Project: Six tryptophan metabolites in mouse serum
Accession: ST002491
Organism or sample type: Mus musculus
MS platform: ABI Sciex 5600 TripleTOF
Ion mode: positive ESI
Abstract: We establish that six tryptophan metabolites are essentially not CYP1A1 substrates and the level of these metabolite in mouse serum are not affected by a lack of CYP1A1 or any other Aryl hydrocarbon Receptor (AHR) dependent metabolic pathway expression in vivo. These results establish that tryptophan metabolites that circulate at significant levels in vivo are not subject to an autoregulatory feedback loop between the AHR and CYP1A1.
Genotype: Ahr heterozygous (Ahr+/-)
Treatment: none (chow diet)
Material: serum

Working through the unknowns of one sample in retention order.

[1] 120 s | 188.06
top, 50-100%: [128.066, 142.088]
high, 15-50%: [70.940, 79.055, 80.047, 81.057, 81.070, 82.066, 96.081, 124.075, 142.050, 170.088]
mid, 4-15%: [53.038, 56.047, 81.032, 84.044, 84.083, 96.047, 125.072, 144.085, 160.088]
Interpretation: Reads as inorganic or metal-containing ion. A better scan would help confirm this. Confidence 0.78.

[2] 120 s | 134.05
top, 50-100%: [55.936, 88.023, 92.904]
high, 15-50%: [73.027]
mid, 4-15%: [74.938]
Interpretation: Reads as inorganic or metal-containing ion. A better scan would help confirm this. Confidence 0.78.

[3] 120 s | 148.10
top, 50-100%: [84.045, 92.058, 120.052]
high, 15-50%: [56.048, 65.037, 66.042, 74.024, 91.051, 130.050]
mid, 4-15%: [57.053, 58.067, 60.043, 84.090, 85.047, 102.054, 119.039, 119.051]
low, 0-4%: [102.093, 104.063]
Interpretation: Reads as inorganic or metal-containing ion. A better scan would help confirm this. Confidence 0.78.

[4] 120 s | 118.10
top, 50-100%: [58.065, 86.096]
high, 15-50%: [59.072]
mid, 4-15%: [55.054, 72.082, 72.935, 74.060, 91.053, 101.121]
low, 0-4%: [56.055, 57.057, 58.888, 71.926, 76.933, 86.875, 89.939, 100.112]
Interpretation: No annotation.

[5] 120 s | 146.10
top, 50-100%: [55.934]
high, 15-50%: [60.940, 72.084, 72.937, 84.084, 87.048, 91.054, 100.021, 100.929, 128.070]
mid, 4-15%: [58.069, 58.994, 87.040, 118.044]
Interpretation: Reads as inorganic or metal-containing ion. A better scan would help confirm this. Confidence 0.78.

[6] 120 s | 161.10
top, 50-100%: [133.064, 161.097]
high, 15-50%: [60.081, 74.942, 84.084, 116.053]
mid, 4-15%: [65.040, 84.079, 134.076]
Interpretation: Reads as inorganic or metal-containing ion. A better scan would help confirm this. Confidence 0.78.

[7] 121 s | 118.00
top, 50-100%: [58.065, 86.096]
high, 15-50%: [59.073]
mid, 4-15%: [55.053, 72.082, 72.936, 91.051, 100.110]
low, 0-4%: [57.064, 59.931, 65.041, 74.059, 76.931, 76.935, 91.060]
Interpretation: Reads as inorganic or metal-containing ion. A better scan would help confirm this. Confidence 0.78.

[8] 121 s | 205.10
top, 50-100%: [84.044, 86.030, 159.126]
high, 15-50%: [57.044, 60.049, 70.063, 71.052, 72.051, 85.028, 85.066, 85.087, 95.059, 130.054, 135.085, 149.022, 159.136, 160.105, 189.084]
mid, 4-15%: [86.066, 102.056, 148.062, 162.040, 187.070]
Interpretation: Reads as inorganic or metal-containing ion. A better scan would help confirm this. Confidence 0.78.
